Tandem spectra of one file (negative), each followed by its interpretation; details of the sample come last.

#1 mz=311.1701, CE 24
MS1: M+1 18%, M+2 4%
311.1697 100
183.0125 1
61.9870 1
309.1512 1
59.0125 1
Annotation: Ion formula probably C17H27O3S-. A better scan would help confirm this. Confidence 0.83. RT = 14.8 min.
Fragment ions: 59.0125 = C2H3O2-; 183.0125 = C8H7O3S-; 311.1697 = C17H27O3S- (precursor)

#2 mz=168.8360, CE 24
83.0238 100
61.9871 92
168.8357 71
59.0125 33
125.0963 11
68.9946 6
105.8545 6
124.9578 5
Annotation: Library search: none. No formula scored well. The spectrum may be mixed. RT = 14.8 min

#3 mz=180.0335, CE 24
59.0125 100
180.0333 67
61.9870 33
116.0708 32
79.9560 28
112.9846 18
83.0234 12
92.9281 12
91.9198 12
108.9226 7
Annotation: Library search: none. Formula candidates: C5H10NO4S-, score 0.71. If C5H10NO4S-: assigned ions: 116.0708 C5H10NO2-, 59.0125 C2H3O2-. RT = 14.8 min

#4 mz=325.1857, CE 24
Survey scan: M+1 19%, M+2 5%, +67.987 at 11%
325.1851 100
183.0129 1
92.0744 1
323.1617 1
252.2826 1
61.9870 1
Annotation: The ion is C18H29O3S-. A better scan would help confirm this. RT = 14.9 min

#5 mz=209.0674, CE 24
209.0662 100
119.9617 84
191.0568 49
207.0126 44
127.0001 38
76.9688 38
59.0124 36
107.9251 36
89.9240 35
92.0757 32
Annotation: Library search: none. No formula scored well. Neutral losses: H2O to 191.0568. The spectrum may be mixed. RT = 14.9 min

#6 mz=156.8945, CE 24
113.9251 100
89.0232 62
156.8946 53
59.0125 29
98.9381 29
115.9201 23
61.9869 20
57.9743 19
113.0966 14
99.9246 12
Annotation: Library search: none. No formula scored well. The spectrum may be mixed. RT = 14.7 min

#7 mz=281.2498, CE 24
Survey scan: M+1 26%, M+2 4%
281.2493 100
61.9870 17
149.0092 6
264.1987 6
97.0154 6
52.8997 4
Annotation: Ion formula probably C18H33O2-. A better scan would help confirm this. RT = 14.9 min

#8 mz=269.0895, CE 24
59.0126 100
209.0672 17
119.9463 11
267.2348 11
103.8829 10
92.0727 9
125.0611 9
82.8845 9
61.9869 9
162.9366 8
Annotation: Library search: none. Formula candidates: C10H13N4O5-, score 0.37. The spectrum may be mixed. RT = 14.7 min

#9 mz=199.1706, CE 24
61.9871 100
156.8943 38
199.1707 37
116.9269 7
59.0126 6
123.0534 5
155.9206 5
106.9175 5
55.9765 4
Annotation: Likely inorganic or metal-containing ion. Confidence 0.80. The spectrum may be mixed. RT = 14.8 min

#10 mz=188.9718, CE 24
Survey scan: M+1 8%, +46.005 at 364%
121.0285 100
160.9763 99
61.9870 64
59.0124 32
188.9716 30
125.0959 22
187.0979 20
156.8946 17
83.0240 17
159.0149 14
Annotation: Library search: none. No formula scored well. Neutral losses: CO to 160.9763. RT = 14.9 min

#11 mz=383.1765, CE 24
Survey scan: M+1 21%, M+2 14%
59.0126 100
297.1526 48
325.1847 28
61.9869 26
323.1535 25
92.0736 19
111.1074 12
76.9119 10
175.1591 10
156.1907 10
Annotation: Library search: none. Formula candidates: C25H23N2O2-, score 0.26. Neutral losses: C2H4O2 to 323.1535. RT = 14.9 min

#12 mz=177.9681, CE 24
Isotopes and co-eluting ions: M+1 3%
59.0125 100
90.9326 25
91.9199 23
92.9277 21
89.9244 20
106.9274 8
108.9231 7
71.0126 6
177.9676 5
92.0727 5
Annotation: Likely inorganic or metal-containing ion. Confidence 0.80. RT = 14.7 min

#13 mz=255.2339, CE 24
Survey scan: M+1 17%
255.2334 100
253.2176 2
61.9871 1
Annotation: Ion formula probably C16H31O2-. RT = 14.8 min

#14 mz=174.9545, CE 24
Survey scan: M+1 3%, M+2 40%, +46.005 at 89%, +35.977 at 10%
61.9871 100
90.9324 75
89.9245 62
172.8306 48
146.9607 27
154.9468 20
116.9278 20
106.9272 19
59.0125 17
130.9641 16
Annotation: Likely inorganic or metal-containing ion. Confidence 0.80. RT = 14.9 min

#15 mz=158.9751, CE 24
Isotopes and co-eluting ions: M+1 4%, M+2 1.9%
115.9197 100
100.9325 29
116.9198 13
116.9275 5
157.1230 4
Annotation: Likely inorganic or metal-containing ion. Confidence 0.80. RT = 14.8 min

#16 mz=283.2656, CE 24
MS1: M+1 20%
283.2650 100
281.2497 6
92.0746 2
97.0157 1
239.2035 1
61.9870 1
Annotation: The ion is C18H35O2-. RT = 14.8 min

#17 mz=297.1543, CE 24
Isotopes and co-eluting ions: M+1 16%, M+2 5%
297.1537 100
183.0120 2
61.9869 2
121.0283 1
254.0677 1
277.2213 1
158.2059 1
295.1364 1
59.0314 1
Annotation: The ion is C16H25O3S-. A better scan would help confirm this. RT = 14.8 min

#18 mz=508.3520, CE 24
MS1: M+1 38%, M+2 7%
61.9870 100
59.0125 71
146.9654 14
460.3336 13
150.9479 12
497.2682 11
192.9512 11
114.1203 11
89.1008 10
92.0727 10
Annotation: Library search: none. No formula scored well. RT = 14.9 min

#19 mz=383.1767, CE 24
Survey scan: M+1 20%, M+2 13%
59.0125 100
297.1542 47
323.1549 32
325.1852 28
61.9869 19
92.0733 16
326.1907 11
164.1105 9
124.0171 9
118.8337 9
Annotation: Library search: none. Formula candidates: C22H24FN2O3-, score 0.15. Neutral losses: C2H4O2 to 323.1549. RT = 14.7 min

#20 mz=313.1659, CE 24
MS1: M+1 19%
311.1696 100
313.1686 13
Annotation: Ion formula probably C17H27O3S-. The selected precursor is its M+2 isotope peak. Confidence 0.70. RT = 14.8 min

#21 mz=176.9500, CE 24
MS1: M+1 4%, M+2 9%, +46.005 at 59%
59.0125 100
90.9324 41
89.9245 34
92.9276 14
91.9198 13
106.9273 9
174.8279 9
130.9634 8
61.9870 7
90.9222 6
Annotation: Likely inorganic or metal-containing ion. Confidence 0.80. RT = 14.8 min

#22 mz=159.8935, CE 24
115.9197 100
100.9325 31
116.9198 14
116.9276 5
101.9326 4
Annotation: Likely inorganic or metal-containing ion. Confidence 0.80. The spectrum may be mixed. RT = 14.9 min

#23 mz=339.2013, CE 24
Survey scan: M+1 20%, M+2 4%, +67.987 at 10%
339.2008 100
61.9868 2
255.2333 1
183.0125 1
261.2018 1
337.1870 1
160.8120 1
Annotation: Ion formula probably C19H31O3S-. RT = 14.7 min

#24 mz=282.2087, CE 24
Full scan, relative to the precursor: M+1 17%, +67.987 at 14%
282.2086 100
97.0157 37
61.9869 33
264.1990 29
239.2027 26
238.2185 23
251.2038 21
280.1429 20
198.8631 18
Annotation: Ion formula probably C16H28NO3-. Confidence 0.68. RT = 14.9 min.
Fragment ions: 238.2185 = C15H28NO-; 239.2027 = C15H27O2-; 264.1990 = C16H26NO2-; 282.2086 = C16H28NO3- (precursor)

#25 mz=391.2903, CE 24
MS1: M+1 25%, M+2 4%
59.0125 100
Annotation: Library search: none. Formula candidates: C21H43O4S-, score 0.25. RT = 14.9 min

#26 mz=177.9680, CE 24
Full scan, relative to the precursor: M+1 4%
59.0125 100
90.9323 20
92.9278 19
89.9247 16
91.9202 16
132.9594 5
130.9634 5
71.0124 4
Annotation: Likely inorganic or metal-containing ion. Confidence 0.80. RT = 14.9 min

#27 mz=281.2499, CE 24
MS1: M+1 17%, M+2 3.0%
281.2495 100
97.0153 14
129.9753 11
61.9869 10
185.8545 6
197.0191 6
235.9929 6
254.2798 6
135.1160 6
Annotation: Ion formula probably C18H33O2-. A better scan would help confirm this. RT = 14.7 min

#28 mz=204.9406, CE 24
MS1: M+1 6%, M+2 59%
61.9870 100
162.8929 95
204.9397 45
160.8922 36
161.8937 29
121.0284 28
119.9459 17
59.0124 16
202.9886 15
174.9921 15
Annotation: Likely inorganic or metal-containing ion. Confidence 0.80. RT = 14.9 min

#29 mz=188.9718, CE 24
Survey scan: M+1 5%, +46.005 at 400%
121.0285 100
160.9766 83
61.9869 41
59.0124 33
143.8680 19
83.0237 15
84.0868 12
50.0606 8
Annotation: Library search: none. No formula scored well. Neutral losses: CO to 160.9766. RT = 14.7 min

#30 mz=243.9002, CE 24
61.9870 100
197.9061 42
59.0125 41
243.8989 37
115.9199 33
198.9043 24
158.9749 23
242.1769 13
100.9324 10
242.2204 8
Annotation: Likely inorganic or metal-containing ion. Confidence 0.80. RT = 14.8 min

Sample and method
Organism or sample type: Homo sapiens
Mass spectrometer: Thermo Q Exactive Orbitrap
Study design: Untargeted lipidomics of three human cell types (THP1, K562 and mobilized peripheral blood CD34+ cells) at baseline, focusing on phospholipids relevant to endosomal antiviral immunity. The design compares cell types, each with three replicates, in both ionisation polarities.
Sample: strain: K562; genotype: IFITM3 overexpression; material: cultured cells; chromatography: Reversed phase; ACQUITY UPLC HSS T3 (150 x 2.1mm,1.8um); group: K562 Oe-IFITM3
Title: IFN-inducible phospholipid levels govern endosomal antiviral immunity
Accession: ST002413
